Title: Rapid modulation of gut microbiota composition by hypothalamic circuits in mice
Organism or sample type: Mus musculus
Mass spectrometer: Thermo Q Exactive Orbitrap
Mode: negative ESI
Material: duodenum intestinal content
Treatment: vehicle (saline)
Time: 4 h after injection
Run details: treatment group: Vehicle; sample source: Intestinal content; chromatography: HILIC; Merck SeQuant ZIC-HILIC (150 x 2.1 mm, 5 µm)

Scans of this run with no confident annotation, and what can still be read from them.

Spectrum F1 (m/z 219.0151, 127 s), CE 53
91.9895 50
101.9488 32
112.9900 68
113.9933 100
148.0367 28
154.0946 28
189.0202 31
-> Composition C7H7O8-; not identified further. This scan alone may not settle the call. Some main peaks are unassigned, so the spectrum may be mixed.

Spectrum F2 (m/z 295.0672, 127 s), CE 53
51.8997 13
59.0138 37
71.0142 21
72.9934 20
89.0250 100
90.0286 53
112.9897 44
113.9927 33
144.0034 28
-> Ion formula probably C10H15O10-. This scan alone may not settle the call.

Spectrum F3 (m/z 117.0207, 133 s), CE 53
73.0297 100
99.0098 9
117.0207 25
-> Ion formula probably C5HN4-. Another ion of the same compound would help confirm this.

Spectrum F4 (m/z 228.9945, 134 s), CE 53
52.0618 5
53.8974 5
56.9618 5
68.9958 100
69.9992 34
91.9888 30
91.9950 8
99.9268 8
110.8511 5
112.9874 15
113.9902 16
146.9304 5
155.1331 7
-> Composition C4H3F6O4-; not identified further. Likely class: Organooxygen compounds. This scan alone may not settle the call.

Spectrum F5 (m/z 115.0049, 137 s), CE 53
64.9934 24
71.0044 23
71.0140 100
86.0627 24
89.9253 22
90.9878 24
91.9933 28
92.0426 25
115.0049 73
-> Losses from the precursor: CO2 to 71.0140. By mass alone: 71.0140 C3H3O2-.

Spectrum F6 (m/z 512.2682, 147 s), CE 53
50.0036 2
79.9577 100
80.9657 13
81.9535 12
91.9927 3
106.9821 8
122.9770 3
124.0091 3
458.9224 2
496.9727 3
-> Ion C26H42NO7S-, likely [M-H]- of C26H43NO7S; structure open. Likely class: Steroids and steroid derivatives.
Chance of each structure for C26H43NO7S [M-H]-: 15% CC(C=CC(=O)NCCS(=O)(=O)O)C1CCC2C3C(O)C(O)C4CC(O)CCC4(C)C3CCC12C | 3% CC(CCC(=O)NCCS(=O)(=O)O)C1CCC2C3C(O)C=C4CC(O)CCC4(C)C3CC(O)C12C (in silico) | 82% something else

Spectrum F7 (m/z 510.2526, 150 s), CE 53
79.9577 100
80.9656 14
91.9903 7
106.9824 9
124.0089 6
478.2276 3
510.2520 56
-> Ion formula probably C26H40NO7S-.

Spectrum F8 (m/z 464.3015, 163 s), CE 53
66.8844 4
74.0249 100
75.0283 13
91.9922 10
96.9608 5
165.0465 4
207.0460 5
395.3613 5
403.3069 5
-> Likely glycocholic acid, CC(CCC(=O)NCC(=O)O)C1CCC2C3C(O)CC4CC(O)CCC4(C)C3CC(O)C12C or a close isomer (C26H43NO6, [M-H]-). Likely class: Steroids and steroid derivatives.
Chance of each structure for C26H43NO6 [M-H]-: 8% glycohyocholic acid, CC(CCC(=O)NCC(=O)O)C1CCC2C3C(O)C(O)C4CC(O)CCC4(C)C3CCC12C | 5% glycocholic acid, CC(CCC(=O)NCC(=O)O)C1CCC2C3C(O)CC4CC(O)CCC4(C)C3CC(O)C12C | 4% CC(CCC(=O)NCC(=O)O)C1CCC2C3CC(O)C4CC(O)CCC4(C)C3CC(O)C12C | 3% CC(CCC(=O)NCC(=O)O)C1CCC2C3(O)CCC4CC(O)CCC4(C)C3CC(O)C12C | 80% something else

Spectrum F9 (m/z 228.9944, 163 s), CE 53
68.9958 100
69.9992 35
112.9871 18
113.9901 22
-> Composition C4H3F6O4-; not identified further. Likely class: Organooxygen compounds. This scan alone may not settle the call.

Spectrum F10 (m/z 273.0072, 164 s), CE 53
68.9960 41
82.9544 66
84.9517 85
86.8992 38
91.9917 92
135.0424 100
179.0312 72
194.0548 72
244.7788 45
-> Composition C10H9O7S-; not identified further. This scan alone may not settle the call. Some main peaks are unassigned, so the spectrum may be mixed.

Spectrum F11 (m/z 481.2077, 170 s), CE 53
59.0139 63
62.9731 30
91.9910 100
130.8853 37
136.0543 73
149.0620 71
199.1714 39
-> Composition C24H33O10-; not identified further. This scan alone may not settle the call.

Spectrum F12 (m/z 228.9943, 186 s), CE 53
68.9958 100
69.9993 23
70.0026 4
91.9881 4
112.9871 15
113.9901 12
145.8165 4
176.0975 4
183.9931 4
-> Composition C4H3F6O4-; not identified further. Likely class: Organooxygen compounds. This scan alone may not settle the call.

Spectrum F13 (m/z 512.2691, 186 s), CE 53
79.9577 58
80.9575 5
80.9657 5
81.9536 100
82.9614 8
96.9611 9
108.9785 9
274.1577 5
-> Ion C26H42NO7S-, likely [M-H]- of C26H43NO7S; structure open. Some main peaks are unassigned, so the spectrum may be mixed.

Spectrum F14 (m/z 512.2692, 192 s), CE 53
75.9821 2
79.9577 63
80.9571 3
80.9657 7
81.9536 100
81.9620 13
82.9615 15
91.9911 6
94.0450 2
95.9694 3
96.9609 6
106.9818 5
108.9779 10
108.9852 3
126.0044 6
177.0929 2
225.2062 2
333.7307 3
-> Ion C26H42NO7S-, likely [M-H]- of C26H43NO7S; structure open. Some main peaks are unassigned, so the spectrum may be mixed.

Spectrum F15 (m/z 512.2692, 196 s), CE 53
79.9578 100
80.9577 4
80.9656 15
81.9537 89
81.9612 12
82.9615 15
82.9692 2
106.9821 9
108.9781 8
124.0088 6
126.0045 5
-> Ion C26H42NO7S-, likely [M-H]- of C26H43NO7S; structure open. Some main peaks are unassigned, so the spectrum may be mixed.

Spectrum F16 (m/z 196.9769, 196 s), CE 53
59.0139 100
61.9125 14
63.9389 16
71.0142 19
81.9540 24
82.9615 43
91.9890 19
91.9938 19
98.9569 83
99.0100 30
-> By mass alone: 71.0142 C3H3O2-, 59.0139 C2H3O2-.

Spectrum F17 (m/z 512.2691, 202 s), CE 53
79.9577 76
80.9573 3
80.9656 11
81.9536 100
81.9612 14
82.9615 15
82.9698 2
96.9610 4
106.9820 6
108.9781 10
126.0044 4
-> Assigned ions: 126.0044 CH4NO6-, 108.9781 CHO6-, 96.9610 HO4S-, 80.9656 HO3S-. Ion C26H42NO7S-, likely [M-H]- of C26H43NO7S; structure open. Some main peaks are unassigned, so the spectrum may be mixed.

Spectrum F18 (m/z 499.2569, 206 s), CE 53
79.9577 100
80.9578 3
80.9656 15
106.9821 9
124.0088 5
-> Ion formula probably C25H40NO7S-. The selected precursor is its M+1 isotope peak. The spectrum may be mixed.

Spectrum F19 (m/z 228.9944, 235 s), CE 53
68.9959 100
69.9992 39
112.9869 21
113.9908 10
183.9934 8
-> Composition C4H3F6O4-; not identified further. This scan alone may not settle the call.
